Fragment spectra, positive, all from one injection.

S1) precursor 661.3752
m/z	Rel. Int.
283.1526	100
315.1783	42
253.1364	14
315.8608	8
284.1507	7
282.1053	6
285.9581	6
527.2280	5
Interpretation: Tentative composition C40H53O8+. This scan alone may not settle the call. Observed at 3.6 min.
Fragment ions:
  315.1783 C16H27O6+
  283.1526 C15H23O5+

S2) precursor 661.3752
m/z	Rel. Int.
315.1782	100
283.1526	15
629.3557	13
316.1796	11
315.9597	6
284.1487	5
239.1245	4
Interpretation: Tentative composition C40H53O8+. This scan alone may not settle the call. Observed at 3.6 min.
Fragment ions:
  315.1782 C16H27O6+
  283.1526 C15H23O5+

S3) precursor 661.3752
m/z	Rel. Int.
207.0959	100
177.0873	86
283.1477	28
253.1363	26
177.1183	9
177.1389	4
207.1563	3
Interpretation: Tentative composition C40H53O8+. This scan alone may not settle the call. Some main peaks are unassigned, so the spectrum may be mixed. Observed at 3.6 min.

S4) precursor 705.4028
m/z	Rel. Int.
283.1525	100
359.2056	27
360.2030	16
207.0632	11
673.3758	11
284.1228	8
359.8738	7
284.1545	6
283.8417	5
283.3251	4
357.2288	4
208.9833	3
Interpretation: Neutral losses: CH4O to 673.3758. Ranked ion formulas (unconfirmed): C33H62NaO14+ 0.09. Observed at 3.7 min.

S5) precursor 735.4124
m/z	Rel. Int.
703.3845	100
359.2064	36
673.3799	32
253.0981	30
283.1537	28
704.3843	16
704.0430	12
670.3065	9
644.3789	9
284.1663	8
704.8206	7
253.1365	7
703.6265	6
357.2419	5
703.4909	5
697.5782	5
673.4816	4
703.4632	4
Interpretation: Neutral losses: CH4O to 703.3845. Ranked ion formulas (unconfirmed): C36H64O13P+ 0.09. Observed at 3.8 min.

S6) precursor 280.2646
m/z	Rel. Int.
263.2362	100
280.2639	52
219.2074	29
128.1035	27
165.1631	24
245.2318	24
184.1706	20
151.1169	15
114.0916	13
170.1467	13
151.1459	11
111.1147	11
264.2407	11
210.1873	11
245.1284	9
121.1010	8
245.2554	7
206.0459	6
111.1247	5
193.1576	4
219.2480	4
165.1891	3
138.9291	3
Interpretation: Tentatively the lipid FA 18:2 amide (C18H33NO, [M+H]+). Observed at 4.9 min.
Fragment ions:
  280.2639 C18H34NO+ precursor
  263.2362 C18H31O+ loss of NH3
  184.1706 C11H22NO+ loss of C7H12
  165.1631 C12H21+
  121.1010 C9H13+
  114.0916 C6H12NO+

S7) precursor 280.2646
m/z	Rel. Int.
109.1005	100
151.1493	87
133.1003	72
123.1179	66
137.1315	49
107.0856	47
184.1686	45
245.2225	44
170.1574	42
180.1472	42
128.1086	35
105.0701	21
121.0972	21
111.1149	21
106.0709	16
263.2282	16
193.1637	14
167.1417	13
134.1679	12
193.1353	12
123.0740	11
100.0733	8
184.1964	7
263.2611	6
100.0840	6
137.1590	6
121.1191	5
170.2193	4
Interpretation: C18H34NO+; most likely C18H33NO as [M+H]+. No structure assigned. Observed at 4.9 min.

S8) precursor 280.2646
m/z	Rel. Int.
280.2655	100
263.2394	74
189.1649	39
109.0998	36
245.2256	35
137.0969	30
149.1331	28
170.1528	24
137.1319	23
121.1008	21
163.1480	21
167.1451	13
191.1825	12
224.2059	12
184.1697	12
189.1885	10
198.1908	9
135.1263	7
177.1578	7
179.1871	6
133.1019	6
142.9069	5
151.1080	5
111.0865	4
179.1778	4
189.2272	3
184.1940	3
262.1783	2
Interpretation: Neutral losses: H2O + NH3 to 245.2256. Small ions: 163.1480 C12H19+, 149.1331 C11H17+, 137.1319 C10H17+, 137.0969 C9H13O+, 121.1008 C9H13+. Observed at 5.0 min.

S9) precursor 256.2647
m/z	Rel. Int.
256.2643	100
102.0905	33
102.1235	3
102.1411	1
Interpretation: C16H34NO+; most likely C16H33NO as [M+H]+. No structure assigned. Observed at 5.2 min.
Fragment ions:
  256.2643 C16H34NO+ precursor
  102.0905 C5H12NO+
Candidates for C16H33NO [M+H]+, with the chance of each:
  N-(9-methyldecyl)pentanamide, CCCCC(=O)NCCCCCCCCC(C)C, p=0.14
  N-undecylpentanamide, CCCCCCCCCCCNC(=O)CCCC, p=0.04
  Palmitamide, CCCCCCCCCCCCCCCC(N)=O, p=0.03
  something else, p=0.79

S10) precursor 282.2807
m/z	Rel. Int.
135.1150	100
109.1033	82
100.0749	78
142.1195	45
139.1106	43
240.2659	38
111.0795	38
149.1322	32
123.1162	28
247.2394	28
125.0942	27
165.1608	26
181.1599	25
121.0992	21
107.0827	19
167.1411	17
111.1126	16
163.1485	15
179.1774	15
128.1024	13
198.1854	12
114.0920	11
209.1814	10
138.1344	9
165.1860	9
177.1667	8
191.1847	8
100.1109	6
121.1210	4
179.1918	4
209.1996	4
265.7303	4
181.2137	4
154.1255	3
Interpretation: Ion formula C18H36NO+; adduct and structure open. This scan alone may not settle the call. Some main peaks are unassigned, so the spectrum may be mixed. Observed at 5.2 min.

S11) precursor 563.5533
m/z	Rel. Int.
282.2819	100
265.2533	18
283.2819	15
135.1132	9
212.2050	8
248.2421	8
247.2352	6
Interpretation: Ion formula C36H71N2O2+; adduct and structure open. This scan alone may not settle the call. Observed at 5.2 min.

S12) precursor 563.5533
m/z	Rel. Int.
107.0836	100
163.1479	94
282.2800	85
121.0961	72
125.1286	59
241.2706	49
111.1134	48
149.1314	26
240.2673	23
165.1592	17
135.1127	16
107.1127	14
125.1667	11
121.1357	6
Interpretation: Tentative composition C36H71N2O2+. Observed at 5.2 min.
Fragment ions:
  282.2800 C18H36NO+
  240.2673 C16H34N+
  163.1479 C12H19+
  149.1314 C11H17+
  135.1127 C5H15N2O2+
  121.0961 C4H13N2O2+

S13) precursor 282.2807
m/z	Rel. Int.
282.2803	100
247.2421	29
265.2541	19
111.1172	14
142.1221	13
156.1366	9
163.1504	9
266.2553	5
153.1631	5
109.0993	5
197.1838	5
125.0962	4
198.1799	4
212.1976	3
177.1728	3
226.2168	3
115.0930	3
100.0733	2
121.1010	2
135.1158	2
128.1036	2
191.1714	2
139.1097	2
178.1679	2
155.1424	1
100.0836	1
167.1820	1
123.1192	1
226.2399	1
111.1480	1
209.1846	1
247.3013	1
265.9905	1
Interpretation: C18H36NO+; most likely C18H35NO as [M+H]+. No structure assigned. Observed at 5.2 min.
Fragment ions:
  282.2803 C18H36NO+ precursor
  265.2541 C18H33O+ loss of NH3
  247.2421 C18H31+ loss of H2O + NH3
  226.2168 C14H28NO+ loss of C4H8
  155.1424 C10H19O+
  153.1631 C11H21+
  142.1221 C8H16NO+
  135.1158 C10H15+
  125.0962 C8H13O+
  121.1010 C9H13+
  111.1172 C8H15+

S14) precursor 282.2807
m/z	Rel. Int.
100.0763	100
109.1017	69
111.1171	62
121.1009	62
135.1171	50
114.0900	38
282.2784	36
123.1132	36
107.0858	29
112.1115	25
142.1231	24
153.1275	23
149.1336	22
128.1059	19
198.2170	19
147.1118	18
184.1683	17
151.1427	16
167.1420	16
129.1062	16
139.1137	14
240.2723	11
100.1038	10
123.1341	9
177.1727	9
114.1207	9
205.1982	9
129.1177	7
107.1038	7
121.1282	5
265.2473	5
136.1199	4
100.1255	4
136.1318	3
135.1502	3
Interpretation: C18H36NO+; most likely C18H35NO as [M+H]+. No structure assigned. Observed at 5.2 min.
Fragment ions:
  282.2784 C18H36NO+ precursor
  184.1683 C11H22NO+ loss of C7H14
  167.1420 C11H19O+
  153.1275 C10H17O+
  142.1231 C8H16NO+
  135.1171 C10H15+
  128.1059 C7H14NO+
  121.1009 C9H13+
  114.0900 C6H12NO+
  112.1115 C7H14N+
  111.1171 C8H15+
  109.1017 C8H13+
  107.0858 C8H11+
  100.0763 C5H10NO+

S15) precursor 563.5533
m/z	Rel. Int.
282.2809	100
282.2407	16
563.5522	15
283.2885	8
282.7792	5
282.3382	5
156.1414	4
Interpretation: Ion formula C36H71N2O2+; adduct and structure open. This scan alone may not settle the call. Observed at 5.2 min.

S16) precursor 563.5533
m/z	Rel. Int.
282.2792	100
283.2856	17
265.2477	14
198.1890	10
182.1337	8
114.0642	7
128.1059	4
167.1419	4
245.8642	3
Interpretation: Ion formula C36H71N2O2+; adduct and structure open. This scan alone may not settle the call. Observed at 5.2 min.
Fragment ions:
  282.2792 C18H36NO+
  128.1059 C7H14NO+

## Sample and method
Species: Salinispora vitiensis
Instrument: 6520 Quadrupole Time-of-Flight LC/MS
Preparation in this study: Cultures grown in A1 medium, extracted with ethyl acetate at day 7 and 12; LC-MS on an Agilent 6520 Q-TOF, positive ionization.
Study design: Twenty-one Salinispora strains were grown in A1 medium in triplicate and extracted with ethyl acetate after 7 and 12 days of culture. The study profiles chemical diversity (chemotyping) across species and strains, with medium blanks as controls.
Medium: A1 medium
Setting: isolation site: Fiji
Time: day 12
Extract: ethyl acetate
Strain: CNS_801
Study: Salinispora chemotyping project
Keywords: salinispora
Accession: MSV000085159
